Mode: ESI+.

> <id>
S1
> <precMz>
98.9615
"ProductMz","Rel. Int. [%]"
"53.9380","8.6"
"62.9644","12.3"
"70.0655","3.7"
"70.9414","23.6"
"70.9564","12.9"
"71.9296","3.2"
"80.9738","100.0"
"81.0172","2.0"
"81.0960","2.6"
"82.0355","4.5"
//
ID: Likely inorganic or metal-containing ion.

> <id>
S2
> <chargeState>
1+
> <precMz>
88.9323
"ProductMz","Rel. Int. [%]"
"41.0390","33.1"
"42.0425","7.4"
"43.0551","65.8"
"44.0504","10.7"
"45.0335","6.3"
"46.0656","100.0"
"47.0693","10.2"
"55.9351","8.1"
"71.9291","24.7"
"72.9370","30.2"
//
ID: Likely iron adduct ion: FeHO2+.

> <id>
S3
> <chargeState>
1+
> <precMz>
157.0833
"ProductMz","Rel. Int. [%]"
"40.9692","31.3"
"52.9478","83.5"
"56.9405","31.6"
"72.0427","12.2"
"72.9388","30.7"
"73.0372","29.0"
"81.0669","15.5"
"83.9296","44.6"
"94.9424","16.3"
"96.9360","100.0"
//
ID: Likely inorganic or metal-containing ion.

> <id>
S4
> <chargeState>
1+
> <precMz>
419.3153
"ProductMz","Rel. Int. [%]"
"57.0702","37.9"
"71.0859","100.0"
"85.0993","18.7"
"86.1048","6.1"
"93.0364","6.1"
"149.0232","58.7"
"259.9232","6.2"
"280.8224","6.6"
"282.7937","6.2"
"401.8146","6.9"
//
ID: Tentative composition C26H43O4+. The call may need more than this one scan.
Peak assignments: m/z 57.0702 C4H9+; m/z 71.0859 C5H11+; m/z 149.0232 C8H5O3+

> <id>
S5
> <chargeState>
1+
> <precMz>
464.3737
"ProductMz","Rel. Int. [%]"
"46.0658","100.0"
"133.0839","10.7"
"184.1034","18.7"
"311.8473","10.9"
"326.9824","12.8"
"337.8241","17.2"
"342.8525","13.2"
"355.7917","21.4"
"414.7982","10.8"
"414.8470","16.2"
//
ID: Tentative composition C28H50NO4+. Some main peaks are unassigned, so the spectrum may be mixed.

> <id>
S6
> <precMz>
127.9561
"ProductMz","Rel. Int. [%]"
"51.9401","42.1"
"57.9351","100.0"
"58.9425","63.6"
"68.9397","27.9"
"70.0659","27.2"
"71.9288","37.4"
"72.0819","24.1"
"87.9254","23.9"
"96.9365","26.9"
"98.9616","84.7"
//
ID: Likely inorganic or metal-containing ion.

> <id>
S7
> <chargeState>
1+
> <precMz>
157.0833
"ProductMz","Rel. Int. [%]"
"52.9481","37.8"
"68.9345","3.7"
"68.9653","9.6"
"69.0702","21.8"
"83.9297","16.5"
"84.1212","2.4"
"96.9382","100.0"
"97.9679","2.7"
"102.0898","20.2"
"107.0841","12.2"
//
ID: Likely inorganic or metal-containing ion.

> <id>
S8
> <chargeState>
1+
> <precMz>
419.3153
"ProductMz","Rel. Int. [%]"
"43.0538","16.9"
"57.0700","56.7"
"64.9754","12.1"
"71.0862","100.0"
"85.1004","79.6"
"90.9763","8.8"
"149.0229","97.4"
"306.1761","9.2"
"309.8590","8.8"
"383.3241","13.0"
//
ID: [M+H]+ of C26H42O4; a weak lead is Diisononyl phthalate, CC(C)CCCCCCOC(=O)c1ccccc1C(=O)OCCCCCCC(C)C or something close to it. Class: Benzene and substituted derivatives.
Peak assignments: m/z 43.0538 C3H7+; m/z 57.0700 C4H9+; m/z 71.0862 C5H11+; m/z 85.1004 C6H13+; m/z 149.0229 C8H5O3+
Candidates for C26H42O4 [M+H]+, with the chance of each: 67% Diisononyl phthalate, CC(C)CCCCCCOC(=O)c1ccccc1C(=O)OCCCCCCC(C)C; 8% Bis(3,5,5-trimethylhexyl) phthalate, CC(CCOC(=O)c1ccccc1C(=O)OCCC(C)CC(C)(C)C)CC(C)(C)C; 25% other

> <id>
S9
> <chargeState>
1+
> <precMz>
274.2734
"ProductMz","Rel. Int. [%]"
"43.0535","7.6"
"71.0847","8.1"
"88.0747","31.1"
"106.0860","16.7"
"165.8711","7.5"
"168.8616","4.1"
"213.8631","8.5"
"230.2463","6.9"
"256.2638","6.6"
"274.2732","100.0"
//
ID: The ion is C16H36NO2+.
Peak assignments: m/z 43.0535 C3H7+; m/z 71.0847 C5H11+; m/z 88.0747 C4H10NO+; m/z 106.0860 C4H12NO2+; m/z 230.2463 C14H32NO+; m/z 256.2638 C16H34NO+; m/z 274.2732 C16H36NO2+ precursor
Candidates, with the chance of each: 30% Palmitic acid, CCCCCCCCCCCCCCCC(=O)O as [M+NH4]+; 15% Lauryldiethanolamine, CCCCCCCCCCCCN(CCO)CCO as [M+H]+; 55% other

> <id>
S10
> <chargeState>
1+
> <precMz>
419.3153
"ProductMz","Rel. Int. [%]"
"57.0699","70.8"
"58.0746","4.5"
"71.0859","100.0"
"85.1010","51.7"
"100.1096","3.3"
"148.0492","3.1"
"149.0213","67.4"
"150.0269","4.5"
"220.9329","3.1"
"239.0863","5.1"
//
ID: [M+H]+ of C26H42O4; a weak lead is Diisononyl phthalate, CC(C)CCCCCCOC(=O)c1ccccc1C(=O)OCCCCCCC(C)C or something close to it. Class: Benzene and substituted derivatives. A better scan would help confirm this.
Peak assignments: m/z 57.0699 C4H9+; m/z 71.0859 C5H11+; m/z 85.1010 C6H13+
Candidates for C26H42O4 [M+H]+, with the chance of each: 66% Diisononyl phthalate, CC(C)CCCCCCOC(=O)c1ccccc1C(=O)OCCCCCCC(C)C; 7% Bis(3,5,5-trimethylhexyl) phthalate, CC(CCOC(=O)c1ccccc1C(=O)OCCC(C)CC(C)(C)C)CC(C)(C)C; 27% other

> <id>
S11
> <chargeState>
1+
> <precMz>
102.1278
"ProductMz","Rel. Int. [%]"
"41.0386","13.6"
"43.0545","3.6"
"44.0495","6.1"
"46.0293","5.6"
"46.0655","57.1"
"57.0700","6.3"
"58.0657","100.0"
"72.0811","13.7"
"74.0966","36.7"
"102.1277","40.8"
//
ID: [M+H]+ of C6H15N, probably Triethylamine, CCN(CC)CC. Class: Organonitrogen compounds.
Peak assignments: m/z 41.0386 C3H5+; m/z 44.0495 C2H6N+; m/z 46.0655 C2H8N+; m/z 57.0700 C4H9+; m/z 58.0657 C3H8N+; m/z 72.0811 C4H10N+; m/z 74.0966 C4H12N+; m/z 102.1277 C6H16N+ precursor
Candidates for C6H15N [M+H]+, with the chance of each: 80% Triethylamine, CCN(CC)CC; 20% other

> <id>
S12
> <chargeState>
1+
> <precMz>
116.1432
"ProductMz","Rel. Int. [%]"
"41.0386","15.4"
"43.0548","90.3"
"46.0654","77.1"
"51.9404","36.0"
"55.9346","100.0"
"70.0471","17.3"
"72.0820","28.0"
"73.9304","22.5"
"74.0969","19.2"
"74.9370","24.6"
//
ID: C7H18N+; most likely C7H17N as [M+H]+. No structure assigned.

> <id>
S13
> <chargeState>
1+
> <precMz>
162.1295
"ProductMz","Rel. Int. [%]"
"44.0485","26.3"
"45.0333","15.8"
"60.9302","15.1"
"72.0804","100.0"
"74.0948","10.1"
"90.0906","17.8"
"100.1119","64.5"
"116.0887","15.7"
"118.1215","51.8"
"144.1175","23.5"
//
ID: Mass differences fit H2O to 144.1175. Low-mass fragments fit 100.1119 C6H14N+, 72.0804 C4H10N+.

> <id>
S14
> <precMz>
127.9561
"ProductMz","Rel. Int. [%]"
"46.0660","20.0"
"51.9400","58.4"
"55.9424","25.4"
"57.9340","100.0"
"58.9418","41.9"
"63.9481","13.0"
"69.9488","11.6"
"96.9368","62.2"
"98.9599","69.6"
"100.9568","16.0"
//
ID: Likely inorganic or metal-containing ion.

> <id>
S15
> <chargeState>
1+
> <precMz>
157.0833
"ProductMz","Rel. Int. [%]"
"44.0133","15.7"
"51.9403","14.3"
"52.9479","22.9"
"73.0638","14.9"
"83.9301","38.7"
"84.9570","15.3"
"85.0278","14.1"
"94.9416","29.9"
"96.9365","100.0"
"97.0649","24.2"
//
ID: Likely inorganic or metal-containing ion.

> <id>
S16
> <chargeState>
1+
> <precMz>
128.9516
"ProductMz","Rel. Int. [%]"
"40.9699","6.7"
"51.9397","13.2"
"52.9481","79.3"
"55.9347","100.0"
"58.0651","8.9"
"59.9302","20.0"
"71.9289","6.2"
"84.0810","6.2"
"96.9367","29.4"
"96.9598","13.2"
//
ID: Likely inorganic or metal-containing ion.

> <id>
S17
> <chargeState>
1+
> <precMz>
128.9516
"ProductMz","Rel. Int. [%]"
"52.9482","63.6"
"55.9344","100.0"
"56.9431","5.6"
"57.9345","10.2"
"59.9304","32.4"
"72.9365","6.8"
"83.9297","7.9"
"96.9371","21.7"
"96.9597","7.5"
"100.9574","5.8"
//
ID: Likely inorganic or metal-containing ion.

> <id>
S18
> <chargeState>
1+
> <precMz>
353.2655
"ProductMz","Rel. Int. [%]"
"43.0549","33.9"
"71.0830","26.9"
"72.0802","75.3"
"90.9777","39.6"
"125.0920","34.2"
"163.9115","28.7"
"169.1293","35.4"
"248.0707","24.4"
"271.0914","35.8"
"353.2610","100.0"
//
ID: Low-mass fragments fit 72.0802 C4H10N+, 43.0549 C3H7+.

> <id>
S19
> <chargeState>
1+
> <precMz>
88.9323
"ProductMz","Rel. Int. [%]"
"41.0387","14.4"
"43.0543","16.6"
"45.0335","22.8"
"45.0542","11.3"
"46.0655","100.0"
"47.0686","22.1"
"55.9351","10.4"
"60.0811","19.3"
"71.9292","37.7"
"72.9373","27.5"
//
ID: Likely iron adduct ion: FeHO2+.

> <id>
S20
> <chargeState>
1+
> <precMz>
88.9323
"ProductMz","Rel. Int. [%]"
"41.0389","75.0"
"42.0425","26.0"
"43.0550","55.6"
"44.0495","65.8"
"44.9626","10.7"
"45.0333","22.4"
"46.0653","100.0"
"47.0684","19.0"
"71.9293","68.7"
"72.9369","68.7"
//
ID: Likely iron adduct ion: FeHO2+.

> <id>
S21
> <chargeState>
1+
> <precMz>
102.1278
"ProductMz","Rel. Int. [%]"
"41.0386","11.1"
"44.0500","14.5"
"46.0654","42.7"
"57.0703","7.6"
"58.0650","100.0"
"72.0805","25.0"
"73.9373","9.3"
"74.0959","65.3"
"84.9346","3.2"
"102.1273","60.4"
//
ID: [M+H]+ of C6H15N, probably Triethylamine, CCN(CC)CC. Class: Organonitrogen compounds.
Peak assignments: m/z 41.0386 C3H5+; m/z 44.0500 C2H6N+; m/z 46.0654 C2H8N+; m/z 57.0703 C4H9+; m/z 58.0650 C3H8N+; m/z 72.0805 C4H10N+; m/z 74.0959 C4H12N+; m/z 102.1273 C6H16N+ precursor
Candidates for C6H15N [M+H]+, with the chance of each: 80% Triethylamine, CCN(CC)CC; 20% other

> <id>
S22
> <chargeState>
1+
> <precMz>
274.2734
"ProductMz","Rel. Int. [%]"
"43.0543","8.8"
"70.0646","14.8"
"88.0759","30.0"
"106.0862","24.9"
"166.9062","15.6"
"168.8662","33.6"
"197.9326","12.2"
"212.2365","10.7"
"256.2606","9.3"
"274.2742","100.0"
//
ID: The ion is C16H36NO2+.

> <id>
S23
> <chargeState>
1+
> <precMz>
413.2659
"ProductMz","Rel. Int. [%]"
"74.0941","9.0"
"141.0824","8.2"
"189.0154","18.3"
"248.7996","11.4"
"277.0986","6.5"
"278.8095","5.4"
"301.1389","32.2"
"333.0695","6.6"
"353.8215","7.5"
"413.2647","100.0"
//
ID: [M+Na]+ of C24H38O4; a weak lead is Dioctyl Phthalate, CCCCCCCCOC(=O)c1ccccc1C(=O)OCCCCCCCC or something close to it.

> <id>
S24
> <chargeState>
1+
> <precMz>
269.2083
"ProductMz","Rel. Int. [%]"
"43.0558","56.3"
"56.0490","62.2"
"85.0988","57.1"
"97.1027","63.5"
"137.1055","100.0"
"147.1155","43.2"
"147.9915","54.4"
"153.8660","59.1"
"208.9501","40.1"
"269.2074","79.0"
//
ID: Low-mass fragments fit 56.0490 C3H6N+.

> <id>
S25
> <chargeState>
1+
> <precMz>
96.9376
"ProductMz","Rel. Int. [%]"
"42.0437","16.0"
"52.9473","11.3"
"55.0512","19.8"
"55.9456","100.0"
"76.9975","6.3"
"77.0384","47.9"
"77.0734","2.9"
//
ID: Likely inorganic or metal-containing ion.

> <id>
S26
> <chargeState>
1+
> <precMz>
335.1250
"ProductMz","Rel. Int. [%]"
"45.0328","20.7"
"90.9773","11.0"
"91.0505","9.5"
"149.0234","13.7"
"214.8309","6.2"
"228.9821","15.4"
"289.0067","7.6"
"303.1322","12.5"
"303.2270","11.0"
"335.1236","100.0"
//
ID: [M+Na]+ of C19H20O4; a weak lead is Benzyl butyl phthalate, CCCCOC(=O)c1ccccc1C(=O)OCc1ccccc1 or something close to it.

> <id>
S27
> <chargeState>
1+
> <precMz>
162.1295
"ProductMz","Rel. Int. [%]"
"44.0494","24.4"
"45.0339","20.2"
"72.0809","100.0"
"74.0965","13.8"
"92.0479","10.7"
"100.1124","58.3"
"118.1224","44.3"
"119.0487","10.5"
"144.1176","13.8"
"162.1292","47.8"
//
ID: Mass differences fit H2O to 144.1176. Low-mass fragments fit 100.1124 C6H14N+, 74.0965 C4H12N+, 72.0809 C4H10N+, 44.0494 C2H6N+.

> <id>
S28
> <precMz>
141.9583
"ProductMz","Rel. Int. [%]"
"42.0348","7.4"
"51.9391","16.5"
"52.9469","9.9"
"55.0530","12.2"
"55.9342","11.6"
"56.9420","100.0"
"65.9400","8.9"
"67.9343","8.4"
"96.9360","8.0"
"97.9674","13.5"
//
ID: Likely inorganic or metal-containing ion.

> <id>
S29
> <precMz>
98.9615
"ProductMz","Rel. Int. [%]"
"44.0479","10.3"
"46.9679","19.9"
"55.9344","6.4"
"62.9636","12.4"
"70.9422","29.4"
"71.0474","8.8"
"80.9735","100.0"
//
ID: Likely inorganic or metal-containing ion.

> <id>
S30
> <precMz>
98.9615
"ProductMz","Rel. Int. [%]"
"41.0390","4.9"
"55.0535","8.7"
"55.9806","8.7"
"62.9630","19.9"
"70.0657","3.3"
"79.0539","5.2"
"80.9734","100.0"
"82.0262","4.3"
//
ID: Likely inorganic or metal-containing ion.

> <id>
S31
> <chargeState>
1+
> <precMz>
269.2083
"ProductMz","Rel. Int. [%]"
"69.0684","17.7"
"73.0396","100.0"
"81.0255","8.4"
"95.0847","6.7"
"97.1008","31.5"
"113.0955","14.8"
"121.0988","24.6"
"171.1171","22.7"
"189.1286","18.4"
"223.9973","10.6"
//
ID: Low-mass fragments fit 95.0847 C7H11+.

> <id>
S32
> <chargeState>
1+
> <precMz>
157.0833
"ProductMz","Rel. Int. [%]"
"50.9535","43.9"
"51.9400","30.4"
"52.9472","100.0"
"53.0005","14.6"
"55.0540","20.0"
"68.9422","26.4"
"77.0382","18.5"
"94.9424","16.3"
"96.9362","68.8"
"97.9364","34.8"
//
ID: Likely inorganic or metal-containing ion.

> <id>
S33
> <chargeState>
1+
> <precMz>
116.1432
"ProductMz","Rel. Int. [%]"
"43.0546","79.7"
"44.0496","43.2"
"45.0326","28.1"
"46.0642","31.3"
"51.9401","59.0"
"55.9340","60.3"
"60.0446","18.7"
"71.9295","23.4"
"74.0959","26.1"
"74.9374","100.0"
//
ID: C7H18N+; most likely C7H17N as [M+H]+. No structure assigned. Some main peaks are unassigned, so the spectrum may be mixed.

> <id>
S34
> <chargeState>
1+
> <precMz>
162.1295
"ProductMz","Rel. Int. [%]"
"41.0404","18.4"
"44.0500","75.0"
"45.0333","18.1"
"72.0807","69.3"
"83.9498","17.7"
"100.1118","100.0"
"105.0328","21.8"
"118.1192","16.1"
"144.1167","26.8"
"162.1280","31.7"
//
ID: Low-mass fragments fit 100.1118 C6H14N+, 72.0807 C4H10N+, 44.0500 C2H6N+.

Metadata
Species: Homo sapiens
Acquired on: 6545 Q-TOF LC/MS
Study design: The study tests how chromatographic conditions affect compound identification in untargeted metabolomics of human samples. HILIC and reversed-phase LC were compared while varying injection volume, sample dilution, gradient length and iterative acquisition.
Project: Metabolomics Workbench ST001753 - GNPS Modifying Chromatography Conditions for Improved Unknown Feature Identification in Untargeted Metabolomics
